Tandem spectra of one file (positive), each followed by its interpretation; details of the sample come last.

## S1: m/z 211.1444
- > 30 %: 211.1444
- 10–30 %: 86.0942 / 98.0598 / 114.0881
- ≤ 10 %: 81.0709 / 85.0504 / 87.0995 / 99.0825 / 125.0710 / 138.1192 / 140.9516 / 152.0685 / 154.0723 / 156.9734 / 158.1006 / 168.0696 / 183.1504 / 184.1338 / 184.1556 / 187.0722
Tentative composition C11H19N2O2+. RT = 242 s

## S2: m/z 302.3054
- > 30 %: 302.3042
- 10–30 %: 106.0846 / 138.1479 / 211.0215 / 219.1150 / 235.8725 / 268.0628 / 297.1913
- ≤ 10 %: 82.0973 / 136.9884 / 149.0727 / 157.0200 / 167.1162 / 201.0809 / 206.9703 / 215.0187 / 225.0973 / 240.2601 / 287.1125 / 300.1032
Tentative composition C18H40NO2+. RT = 235 s

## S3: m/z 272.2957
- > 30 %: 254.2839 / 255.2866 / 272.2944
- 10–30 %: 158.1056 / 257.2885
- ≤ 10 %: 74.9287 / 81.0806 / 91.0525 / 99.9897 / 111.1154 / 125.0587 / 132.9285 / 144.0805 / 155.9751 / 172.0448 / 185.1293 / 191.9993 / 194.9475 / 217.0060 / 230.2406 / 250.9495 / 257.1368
C17H38NO+; most likely C17H37NO as [M+H]+. No structure assigned. (p = 0.87). RT = 248 s.
Peak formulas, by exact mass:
- m/z 272.2944 C17H38NO+ precursor
- m/z 254.2839 C17H36N+
- m/z 111.1154 C8H15+
Structure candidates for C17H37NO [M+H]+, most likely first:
- 1-desoxymethylsphinganine (m17:0), CCCCCCCCCCCCCCCC(O)CN (0.27)
- other (0.73)

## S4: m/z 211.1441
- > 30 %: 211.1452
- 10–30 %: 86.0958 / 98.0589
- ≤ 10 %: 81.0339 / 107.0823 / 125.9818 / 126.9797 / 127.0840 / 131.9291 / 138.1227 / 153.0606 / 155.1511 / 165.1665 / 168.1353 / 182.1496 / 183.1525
C11H19N2O2+; most likely C11H18N2O2 as [M+H]+. No structure assigned. Likely class: Carboxylic acids and derivatives. (p = 0.82). RT = 244 s.
Peak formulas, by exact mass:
- m/z 211.1452 C11H19N2O2+ precursor
- m/z 107.0823 C3H11N2O2+
- m/z 98.0589 C5H8NO+
- m/z 86.0958 C5H12N+
- m/z 81.0339 C5H5O+
Structure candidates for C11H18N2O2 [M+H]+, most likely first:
- Cyclo(proline-leucine), CC(C)CC1NC(=O)C2CCCN2C1=O (0.12)
- CCCCC1NC(=O)C2CCCN2C1=O (0.07)
- other (0.81)

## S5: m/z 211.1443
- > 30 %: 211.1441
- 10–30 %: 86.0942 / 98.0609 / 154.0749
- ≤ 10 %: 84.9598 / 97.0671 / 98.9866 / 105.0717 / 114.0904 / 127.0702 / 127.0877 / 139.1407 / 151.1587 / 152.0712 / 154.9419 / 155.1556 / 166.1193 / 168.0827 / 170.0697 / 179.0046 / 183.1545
Composition C11H19N2O2+; not identified further. RT = 243 s

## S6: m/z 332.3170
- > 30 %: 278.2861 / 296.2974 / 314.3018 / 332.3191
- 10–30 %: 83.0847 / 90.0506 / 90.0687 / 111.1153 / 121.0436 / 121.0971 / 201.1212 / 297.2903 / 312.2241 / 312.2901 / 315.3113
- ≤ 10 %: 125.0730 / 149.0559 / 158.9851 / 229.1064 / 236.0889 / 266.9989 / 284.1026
Precursor loses 3 H2O to 278.2861. Fragments with one fitting formula: 83.0847 C6H11+. RT = 241 s

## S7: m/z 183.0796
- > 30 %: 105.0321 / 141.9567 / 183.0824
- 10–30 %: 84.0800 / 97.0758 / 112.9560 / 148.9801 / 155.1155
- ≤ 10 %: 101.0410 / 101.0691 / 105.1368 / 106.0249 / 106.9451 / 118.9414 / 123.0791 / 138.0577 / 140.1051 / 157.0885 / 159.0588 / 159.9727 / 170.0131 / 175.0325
Precursor loses C6H6 to 105.0321. RT = 228 s

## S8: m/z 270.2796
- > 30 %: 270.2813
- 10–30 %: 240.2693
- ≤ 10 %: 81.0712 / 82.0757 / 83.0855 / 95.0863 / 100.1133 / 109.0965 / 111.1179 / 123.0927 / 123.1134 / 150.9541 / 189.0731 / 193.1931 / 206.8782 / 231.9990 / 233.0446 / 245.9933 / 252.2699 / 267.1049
Precursor loses H2O to 252.2699, CH2O to 240.2693. Ranked ion formulas (unconfirmed): C17H36NO+ 0.89. If right, neutral C17H35NO, [M+H]+. If C17H36NO+: assigned ions: 252.2699 C17H34N+, 240.2693 C16H34N+, 95.0863 C7H11+, 83.0855 C6H11+. RT = 232 s

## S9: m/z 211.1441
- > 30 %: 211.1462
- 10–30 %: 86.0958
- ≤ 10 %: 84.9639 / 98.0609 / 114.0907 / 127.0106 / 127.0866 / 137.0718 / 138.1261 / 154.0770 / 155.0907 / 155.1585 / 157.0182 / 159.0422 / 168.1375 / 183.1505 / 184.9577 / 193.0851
Precursor loses HNCO to 168.1375. Fragments with one fitting formula: 98.0609 C5H8NO+, 86.0958 C5H12N+. Possible markers: 86.0958 (leucine or isoleucine immonium). RT = 229 s

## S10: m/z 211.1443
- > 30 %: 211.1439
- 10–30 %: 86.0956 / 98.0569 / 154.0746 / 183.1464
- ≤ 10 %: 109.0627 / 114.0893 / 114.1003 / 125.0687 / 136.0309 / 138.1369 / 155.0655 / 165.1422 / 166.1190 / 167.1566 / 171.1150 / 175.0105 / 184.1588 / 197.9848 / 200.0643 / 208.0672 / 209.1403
[M+H]+ of C11H18N2O2; a weak lead is Cyclo(proline-leucine), CC(C)CC1NC(=O)C2CCCN2C1=O or something close to it. RT = 230 s

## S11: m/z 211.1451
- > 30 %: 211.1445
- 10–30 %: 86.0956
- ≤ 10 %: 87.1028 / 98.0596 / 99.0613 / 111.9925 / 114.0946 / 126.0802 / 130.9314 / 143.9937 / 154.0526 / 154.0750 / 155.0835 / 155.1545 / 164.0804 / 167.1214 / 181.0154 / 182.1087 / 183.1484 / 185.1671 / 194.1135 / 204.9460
[M+H]+ of C11H18N2O2; a weak lead is Cyclo(proline-leucine), CC(C)CC1NC(=O)C2CCCN2C1=O or something close to it. RT = 248 s

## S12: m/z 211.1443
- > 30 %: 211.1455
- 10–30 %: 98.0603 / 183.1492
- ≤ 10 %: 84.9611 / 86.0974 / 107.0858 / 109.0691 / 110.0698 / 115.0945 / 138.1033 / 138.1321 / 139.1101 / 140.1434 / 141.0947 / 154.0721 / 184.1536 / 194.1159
Precursor loses CO to 183.1492. Ranked ion formulas (unconfirmed): C11H19N2O2+ 0.92. If right, neutral C11H18N2O2, [M+H]+. If C11H19N2O2+: assigned ions: 194.1159 C11H16NO2+, 183.1492 C10H19N2O+, 140.1434 C9H18N+, 107.0858 C8H11+, 98.0603 C5H8NO+, 86.0974 C5H12N+. RT = 246 s

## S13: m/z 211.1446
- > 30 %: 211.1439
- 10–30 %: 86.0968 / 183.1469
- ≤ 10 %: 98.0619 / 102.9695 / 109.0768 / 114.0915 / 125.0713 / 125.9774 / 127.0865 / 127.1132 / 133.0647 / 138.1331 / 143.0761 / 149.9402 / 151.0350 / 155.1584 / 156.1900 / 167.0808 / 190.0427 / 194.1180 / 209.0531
Composition C11H19N2O2+; not identified further. RT = 247 s

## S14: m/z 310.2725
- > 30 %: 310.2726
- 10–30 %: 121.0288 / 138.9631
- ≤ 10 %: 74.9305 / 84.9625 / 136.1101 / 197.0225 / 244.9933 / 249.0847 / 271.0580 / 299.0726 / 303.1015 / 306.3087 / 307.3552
Composition C17H37NNaO2+; not identified further. This ion alone may not settle the call. RT = 234 s

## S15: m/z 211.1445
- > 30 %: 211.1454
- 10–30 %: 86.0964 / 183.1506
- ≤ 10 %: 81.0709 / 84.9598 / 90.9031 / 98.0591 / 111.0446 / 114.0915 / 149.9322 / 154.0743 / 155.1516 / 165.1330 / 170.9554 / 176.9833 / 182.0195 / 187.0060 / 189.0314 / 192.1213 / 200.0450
[M+H]+ of C11H18N2O2; a weak lead is Cyclo(proline-leucine), CC(C)CC1NC(=O)C2CCCN2C1=O or something close to it. RT = 246 s

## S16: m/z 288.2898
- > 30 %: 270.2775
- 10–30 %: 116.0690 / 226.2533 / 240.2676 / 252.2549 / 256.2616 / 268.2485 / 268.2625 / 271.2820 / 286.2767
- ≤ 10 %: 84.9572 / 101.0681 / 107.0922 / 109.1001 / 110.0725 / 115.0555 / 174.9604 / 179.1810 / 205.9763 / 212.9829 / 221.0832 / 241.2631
Precursor loses H2O to 270.2775, CH4O to 256.2616. Ranked ion formulas (unconfirmed): C17H38NO2+ 0.80. If right, neutral C17H37NO2, [M+H]+. If C17H38NO2+: fragments: 270.2775 C17H36NO+, 256.2616 C16H34NO+, 240.2676 C16H34N+, 226.2533 C15H32N+, 109.1001 C8H13+. RT = 243 s

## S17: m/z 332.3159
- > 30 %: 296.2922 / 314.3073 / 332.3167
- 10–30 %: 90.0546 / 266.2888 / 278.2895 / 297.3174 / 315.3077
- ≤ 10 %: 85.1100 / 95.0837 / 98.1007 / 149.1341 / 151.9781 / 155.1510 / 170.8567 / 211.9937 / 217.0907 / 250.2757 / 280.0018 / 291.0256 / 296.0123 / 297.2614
C19H42NO3+; most likely C19H41NO3 as [M+H]+. No structure assigned. (p = 0.79). RT = 239 s.
Peak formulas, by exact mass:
- m/z 332.3167 C19H42NO3+ precursor
- m/z 296.2922 C19H38NO+
- m/z 90.0546 C3H8NO2+

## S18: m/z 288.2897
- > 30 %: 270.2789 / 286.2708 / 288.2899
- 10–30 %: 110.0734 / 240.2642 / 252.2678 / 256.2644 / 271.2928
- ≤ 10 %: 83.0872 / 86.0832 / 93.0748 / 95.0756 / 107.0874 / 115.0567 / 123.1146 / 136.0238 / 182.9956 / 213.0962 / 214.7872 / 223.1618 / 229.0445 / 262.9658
C17H38NO2+; most likely C17H37NO2 as [M+H]+. No structure assigned. (p = 0.83). RT = 243 s.
Peak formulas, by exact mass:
- m/z 288.2899 C17H38NO2+ precursor
- m/z 270.2789 C17H36NO+
- m/z 256.2644 C16H34NO+
- m/z 252.2678 C17H34N+

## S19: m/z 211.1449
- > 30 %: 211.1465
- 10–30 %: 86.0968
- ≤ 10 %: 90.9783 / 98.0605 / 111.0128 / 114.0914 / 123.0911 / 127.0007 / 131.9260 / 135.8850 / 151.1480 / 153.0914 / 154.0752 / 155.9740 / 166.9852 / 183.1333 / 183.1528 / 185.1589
Fragments with one fitting formula: 123.0911 C7H11N2+, 98.0605 C5H8NO+, 86.0968 C5H12N+. Possible markers: 86.0968 (leucine or isoleucine immonium). RT = 247 s

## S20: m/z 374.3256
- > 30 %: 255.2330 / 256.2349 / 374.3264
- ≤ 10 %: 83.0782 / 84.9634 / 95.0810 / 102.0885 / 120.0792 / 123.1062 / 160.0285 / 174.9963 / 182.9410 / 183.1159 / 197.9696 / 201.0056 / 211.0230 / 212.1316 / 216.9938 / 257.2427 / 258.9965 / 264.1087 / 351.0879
Tentative composition C21H44NO4+. A better scan would help confirm this. (p = 0.78). RT = 249 s.
Peak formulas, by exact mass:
- m/z 374.3264 C21H44NO4+ precursor
- m/z 255.2330 C16H31O2+

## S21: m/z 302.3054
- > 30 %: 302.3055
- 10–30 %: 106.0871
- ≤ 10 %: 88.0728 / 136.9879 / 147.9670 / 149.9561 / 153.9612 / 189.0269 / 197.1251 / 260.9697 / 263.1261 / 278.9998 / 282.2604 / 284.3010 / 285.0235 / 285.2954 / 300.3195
Composition C18H40NO2+; not identified further. RT = 234 s

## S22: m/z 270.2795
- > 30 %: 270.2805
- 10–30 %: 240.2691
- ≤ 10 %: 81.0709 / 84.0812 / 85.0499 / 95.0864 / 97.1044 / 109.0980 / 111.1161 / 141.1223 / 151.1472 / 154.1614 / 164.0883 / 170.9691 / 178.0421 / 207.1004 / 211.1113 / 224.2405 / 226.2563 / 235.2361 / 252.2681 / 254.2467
C17H36NO+; most likely C17H35NO as [M+H]+. No structure assigned. A better scan would help confirm this. (p = 0.71). RT = 234 s.
Peak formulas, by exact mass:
- m/z 270.2805 C17H36NO+ precursor
- m/z 254.2467 C16H32NO+
- m/z 252.2681 C17H34N+
- m/z 240.2691 C16H34N+
- m/z 111.1161 C8H15+
- m/z 95.0864 C7H11+
- m/z 84.0812 C5H10N+
- m/z 81.0709 C6H9+

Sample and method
Species named by the depositors: Homo sapiens
Instrument: maXis
Study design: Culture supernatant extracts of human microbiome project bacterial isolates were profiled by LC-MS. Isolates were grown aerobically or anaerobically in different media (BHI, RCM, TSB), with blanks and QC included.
Strain: Bacteroides cellulosilyticus CL02T12C19
Setting: anaerobic
Material: culture supernatant
Extract: SPE, 100% methanol elution
Method: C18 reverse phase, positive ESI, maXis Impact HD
Medium: tryptic soy broth
Title: HMP cultures full set
Keywords: bacteria, cultures, gut
Accession: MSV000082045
